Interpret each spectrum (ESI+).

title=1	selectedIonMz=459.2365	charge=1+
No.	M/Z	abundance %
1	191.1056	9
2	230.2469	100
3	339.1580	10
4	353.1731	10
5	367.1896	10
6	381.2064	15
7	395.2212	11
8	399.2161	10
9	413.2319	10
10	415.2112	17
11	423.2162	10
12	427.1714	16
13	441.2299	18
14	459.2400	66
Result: The ion is C26H35O7+. Retention 8.0 min.

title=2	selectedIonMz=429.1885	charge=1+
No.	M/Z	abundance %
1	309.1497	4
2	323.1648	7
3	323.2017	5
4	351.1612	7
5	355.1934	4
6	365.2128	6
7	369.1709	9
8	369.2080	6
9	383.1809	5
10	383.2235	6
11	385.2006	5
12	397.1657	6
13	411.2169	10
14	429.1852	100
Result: Unassigned. Retention 8.0 min.

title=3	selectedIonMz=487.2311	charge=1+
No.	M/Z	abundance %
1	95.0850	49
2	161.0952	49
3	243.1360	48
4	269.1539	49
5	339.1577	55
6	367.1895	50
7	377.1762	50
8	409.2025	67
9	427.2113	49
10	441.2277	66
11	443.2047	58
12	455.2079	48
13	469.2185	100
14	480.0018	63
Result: Neutral losses: H2O to 469.2185. Best ion formula, uncertain: C27H35O8+. Retention 8.0 min.

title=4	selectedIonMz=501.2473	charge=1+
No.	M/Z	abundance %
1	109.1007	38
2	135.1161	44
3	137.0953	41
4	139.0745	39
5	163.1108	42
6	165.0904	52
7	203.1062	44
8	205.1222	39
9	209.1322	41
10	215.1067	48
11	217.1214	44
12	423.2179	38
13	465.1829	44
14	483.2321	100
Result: Best ion formula, uncertain: C28H37O8+. Estimated probability 0.67. Retention 8.3 min.

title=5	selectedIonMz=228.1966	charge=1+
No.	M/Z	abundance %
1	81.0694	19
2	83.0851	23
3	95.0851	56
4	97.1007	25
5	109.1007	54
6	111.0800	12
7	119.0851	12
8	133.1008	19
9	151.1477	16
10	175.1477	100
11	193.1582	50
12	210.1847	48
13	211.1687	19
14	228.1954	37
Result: Neutral losses: NH3 to 211.1687, H2O to 210.1847, H2O + NH3 to 193.1582. Fragments with one fitting formula: 109.1007 C8H13+, 97.1007 C7H13+, 95.0851 C7H11+. Retention 8.3 min.

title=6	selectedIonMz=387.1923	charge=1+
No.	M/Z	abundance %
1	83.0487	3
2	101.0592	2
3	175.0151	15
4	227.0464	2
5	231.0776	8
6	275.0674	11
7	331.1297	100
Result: Neutral losses: C4H8 to 331.1297. Ranked ion formulas (unconfirmed): C19H32O6P+ 0.56; C24H28NaO3+ 0.09. Top candidate: [M+H]+ of C19H31O6P. Retention 8.5 min.

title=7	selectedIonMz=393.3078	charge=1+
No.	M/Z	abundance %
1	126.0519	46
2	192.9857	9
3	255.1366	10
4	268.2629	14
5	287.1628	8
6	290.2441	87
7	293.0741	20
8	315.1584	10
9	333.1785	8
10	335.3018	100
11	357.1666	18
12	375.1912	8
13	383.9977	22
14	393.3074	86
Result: Tentatively Myristamidopropyl betaine, CCCCCCCCCCCCCC(=O)NCCC[N+](C)(C)CC(=O)[O-] or a related isomer (C21H42N2O3, [M+Na]+). This scan alone may not settle the call. Estimated probability 0.69. Retention 8.5 min.
Candidates for C21H42N2O3 [M+Na]+, with the chance of each: Myristamidopropyl betaine, CCCCCCCCCCCCCC(=O)NCCC[N+](C)(C)CC(=O)[O-] 0.69 | other 0.31

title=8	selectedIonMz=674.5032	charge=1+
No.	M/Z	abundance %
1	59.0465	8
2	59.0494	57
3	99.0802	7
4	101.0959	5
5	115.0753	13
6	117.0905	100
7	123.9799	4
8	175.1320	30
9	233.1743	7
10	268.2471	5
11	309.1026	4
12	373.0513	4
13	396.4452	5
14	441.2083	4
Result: [M+NH4]+ of C33H68O12, probably PPG (11), CC(O)COC(C)COC(C)COC(C)COC(C)COC(C)COC(C)COC(C)COC(C)COC(C)COC(C)CO. Estimated probability 0.86. Retention 8.5 min.
Candidates for C33H68O12 [M+NH4]+, with the chance of each: PPG (11), CC(O)COC(C)COC(C)COC(C)COC(C)COC(C)COC(C)COC(C)COC(C)COC(C)COC(C)CO 0.86 | other 0.14

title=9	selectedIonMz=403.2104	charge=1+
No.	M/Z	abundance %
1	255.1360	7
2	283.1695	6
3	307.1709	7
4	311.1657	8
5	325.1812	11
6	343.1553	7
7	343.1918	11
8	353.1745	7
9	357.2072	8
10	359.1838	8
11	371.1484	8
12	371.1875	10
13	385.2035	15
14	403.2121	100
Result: The ion is C23H31O6+. This scan alone may not settle the call. Retention 8.6 min.

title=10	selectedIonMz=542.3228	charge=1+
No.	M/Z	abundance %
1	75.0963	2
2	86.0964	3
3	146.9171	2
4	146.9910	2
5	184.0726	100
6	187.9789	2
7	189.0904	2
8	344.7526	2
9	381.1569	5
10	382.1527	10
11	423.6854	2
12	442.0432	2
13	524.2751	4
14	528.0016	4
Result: C28H49NO7P+; most likely C28H48NO7P as [M+H]+. No structure assigned. Class: Glycerophospholipids. Estimated probability 0.72. Retention 8.7 min.

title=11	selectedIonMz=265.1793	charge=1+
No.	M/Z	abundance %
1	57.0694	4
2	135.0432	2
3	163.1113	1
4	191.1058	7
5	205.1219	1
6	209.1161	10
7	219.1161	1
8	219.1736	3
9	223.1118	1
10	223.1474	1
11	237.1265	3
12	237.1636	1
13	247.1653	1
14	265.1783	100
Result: Neutral losses: CH2O2 to 219.1736, C4H8 to 209.1161. C16H25O3+; most likely C16H24O3 as [M+H]+. No structure assigned. This scan alone may not settle the call. Estimated probability 0.78. Retention 8.7 min.

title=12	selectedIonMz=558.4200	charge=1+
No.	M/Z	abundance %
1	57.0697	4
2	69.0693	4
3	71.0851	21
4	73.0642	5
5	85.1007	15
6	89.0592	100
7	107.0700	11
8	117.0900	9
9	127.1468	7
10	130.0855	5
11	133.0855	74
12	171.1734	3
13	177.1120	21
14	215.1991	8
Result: [M+NH4]+ of C27H56O10; best candidate, uncertain: CCCCCCCCCOCCOCCOCCOCCOCCOCCOCCOCCOCCO. Estimated probability 0.54. Retention 9.1 min.
Candidates for C27H56O10 [M+NH4]+, with the chance of each: CCCCCCCCCOCCOCCOCCOCCOCCOCCOCCOCCOCCO 0.54 | other 0.46

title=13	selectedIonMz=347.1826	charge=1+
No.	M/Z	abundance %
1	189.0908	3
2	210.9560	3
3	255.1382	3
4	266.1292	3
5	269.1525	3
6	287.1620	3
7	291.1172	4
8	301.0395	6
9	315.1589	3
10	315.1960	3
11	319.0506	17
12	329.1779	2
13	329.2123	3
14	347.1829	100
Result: Neutral losses: C2H4O2 to 287.1620. Best ion formula, uncertain: C18H28NaO5+. This scan alone may not settle the call. Retention 9.2 min.

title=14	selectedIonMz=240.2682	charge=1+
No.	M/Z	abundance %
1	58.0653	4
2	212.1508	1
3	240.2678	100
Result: The ion is C16H34N+. This scan alone may not settle the call. Estimated probability 0.97. Retention 9.3 min.

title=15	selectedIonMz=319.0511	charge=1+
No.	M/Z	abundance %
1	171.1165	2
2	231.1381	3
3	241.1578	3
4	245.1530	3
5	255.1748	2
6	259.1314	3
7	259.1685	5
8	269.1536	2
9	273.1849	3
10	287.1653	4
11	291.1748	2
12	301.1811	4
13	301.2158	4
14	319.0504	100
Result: No confident match or formula. Retention 9.3 min.

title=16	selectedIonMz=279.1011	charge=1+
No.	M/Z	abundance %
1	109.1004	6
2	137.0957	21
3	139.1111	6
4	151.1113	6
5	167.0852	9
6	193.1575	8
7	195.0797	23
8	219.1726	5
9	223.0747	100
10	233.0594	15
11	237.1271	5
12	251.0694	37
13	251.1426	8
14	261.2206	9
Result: Neutral losses: C2H4 to 251.0694, C2H6O to 233.0594. C18H15O3+; most likely C18H14O3 as [M+H]+. No structure assigned. Estimated probability 0.78. Retention 9.4 min.
Candidates, with the chance of each: 2-ethoxy-3-phenylnaphthalene-1,4-dione, CCOC1=C(c2ccccc2)C(=O)c2ccccc2C1=O as [M+H]+ 0.49 | 2-ethoxy-6-phenylnaphthalene-1,4-dione, CCOC1=CC(=O)c2cc(-c3ccccc3)ccc2C1=O as [M+H]+ 0.07 | ethyl 2-[3-(2-hydroxyphenyl)prop-2-enoyl]benzoate, CCOC(=O)c1ccccc1C(=O)C=Cc1ccccc1O as [M+H-H2O]+ 0.04 | CCOC1=C(c2ccccc2)C(=O)C(=O)c2ccccc21 as [M+H]+ (in silico) 0.03 | other 0.37

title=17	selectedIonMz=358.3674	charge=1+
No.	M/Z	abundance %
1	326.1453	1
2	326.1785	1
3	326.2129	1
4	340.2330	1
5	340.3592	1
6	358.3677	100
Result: Best ion formula, uncertain: C22H48NO2+. Retention 9.5 min.

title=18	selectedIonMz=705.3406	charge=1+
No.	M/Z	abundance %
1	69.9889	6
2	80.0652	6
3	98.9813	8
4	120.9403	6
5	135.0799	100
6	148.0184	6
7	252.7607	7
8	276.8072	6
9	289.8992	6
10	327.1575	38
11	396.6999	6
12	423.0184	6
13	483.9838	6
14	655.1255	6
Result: Fragments with one fitting formula: 135.0799 C9H11O+. Retention 9.7 min.

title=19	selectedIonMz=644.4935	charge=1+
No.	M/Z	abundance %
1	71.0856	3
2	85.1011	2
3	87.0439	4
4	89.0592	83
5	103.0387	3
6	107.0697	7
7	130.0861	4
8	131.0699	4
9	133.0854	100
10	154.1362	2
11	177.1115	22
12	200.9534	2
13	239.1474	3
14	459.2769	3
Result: C32H70NO11+; most likely C32H66O11 as [M+NH4]+. No structure assigned. Estimated probability 0.87. Retention 9.7 min.
Candidates for C32H66O11 [M+NH4]+, with the chance of each: CCCCCCCCCCCCOCCOCCOCCOCCOCCOCCOCCOCCOCCOCCO 0.37 | CC(C)CC(C)CC(CC(C)C)OCCOCCOCCOCCOCCOCCOCCOCCOCCOCCO 0.06 | CCCCCCCCCCC(C)OCCOCCOCCOCCOCCOCCOCCOCCOCCOCCO (in silico) 0.04 | other 0.53

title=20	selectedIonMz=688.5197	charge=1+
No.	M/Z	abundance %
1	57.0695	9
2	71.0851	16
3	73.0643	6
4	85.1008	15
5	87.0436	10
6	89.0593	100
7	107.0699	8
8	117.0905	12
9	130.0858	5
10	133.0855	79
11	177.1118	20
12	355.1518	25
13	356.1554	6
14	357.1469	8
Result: Tentatively CCCCCCCCCCCCOCCOCCOCCOCCOCCOCCOCCOCCOCCOCCOCCO or a related isomer (C34H70O12, [M+NH4]+). Estimated probability 0.55. Retention 10.1 min.
Candidates for C34H70O12 [M+NH4]+, with the chance of each: CCCCCCCCCCCCOCCOCCOCCOCCOCCOCCOCCOCCOCCOCCOCCO 0.55 | other 0.45

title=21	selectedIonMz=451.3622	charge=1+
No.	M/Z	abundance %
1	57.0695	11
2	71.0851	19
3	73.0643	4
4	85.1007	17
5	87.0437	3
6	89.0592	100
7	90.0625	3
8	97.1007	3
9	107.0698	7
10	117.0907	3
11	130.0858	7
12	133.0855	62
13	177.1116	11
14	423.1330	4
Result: Tentatively Hexaethylene glycol monododecyl ether, CCCCCCCCCCCCOCCOCCOCCOCCOCCOCCO or a related isomer (C24H50O7, [M+H]+). Class: Organooxygen compounds. Estimated probability 0.55. Retention 10.2 min.
Candidates for C24H50O7 [M+H]+, with the chance of each: Hexaethylene glycol monododecyl ether, CCCCCCCCCCCCOCCOCCOCCOCCOCCOCCO 0.55 | other 0.45

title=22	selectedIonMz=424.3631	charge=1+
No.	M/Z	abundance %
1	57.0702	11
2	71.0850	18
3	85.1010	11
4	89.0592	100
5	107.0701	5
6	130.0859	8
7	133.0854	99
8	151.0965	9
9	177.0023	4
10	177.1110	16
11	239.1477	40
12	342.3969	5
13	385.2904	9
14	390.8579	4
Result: [M+NH4]+ of C22H46O6; probably Laureth-5, CCCCCCCCCCCCOCCOCCOCCOCCOCCO or a near isomer. Estimated probability 0.75. Retention 10.3 min.
Candidates for C22H46O6 [M+NH4]+, with the chance of each: Laureth-5, CCCCCCCCCCCCOCCOCCOCCOCCOCCO 0.23 | CCCCCCCCCCC(C)OCCOCCOCCOCCOCCO 0.17 | CCCCCCCCCC(CC)OCCOCCOCCOCCOCCO 0.09 | CCCCCCCC(CCCC)OCCOCCOCCOCCOCCO 0.04 | other 0.47

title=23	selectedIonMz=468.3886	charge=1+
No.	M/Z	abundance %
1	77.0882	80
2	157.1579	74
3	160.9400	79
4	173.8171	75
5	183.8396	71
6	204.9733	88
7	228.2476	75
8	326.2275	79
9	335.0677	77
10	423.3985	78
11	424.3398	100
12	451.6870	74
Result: The ion is C24H54NO7+. This scan alone may not settle the call. Retention 11.1 min.

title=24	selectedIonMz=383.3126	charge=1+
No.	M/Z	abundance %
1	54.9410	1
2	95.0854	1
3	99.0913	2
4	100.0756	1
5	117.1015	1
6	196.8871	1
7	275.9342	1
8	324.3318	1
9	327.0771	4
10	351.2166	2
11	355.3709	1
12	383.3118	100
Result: Best ion formula, uncertain: C21H44NaO4+. Possibly formed in the source. Retention 11.2 min.

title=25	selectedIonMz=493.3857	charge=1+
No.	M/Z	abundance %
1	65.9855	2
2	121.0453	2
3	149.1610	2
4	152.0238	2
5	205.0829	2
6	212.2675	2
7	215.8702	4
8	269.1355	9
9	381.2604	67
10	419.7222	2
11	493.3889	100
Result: Ranked ion formulas (unconfirmed): C34H53S+ 0.10. Retention 13.3 min.

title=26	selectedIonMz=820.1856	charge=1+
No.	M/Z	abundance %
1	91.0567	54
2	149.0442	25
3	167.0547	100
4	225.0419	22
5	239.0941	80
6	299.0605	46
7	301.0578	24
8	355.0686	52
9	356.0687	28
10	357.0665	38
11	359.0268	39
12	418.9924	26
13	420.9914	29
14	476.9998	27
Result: Fragments with one fitting formula: 149.0442 C5H9O5+. Retention 13.9 min.

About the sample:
Source given for the study: environmental samples
Acquired on: Q Exactive
Material: deep seawater dissolved organic matter
Setting: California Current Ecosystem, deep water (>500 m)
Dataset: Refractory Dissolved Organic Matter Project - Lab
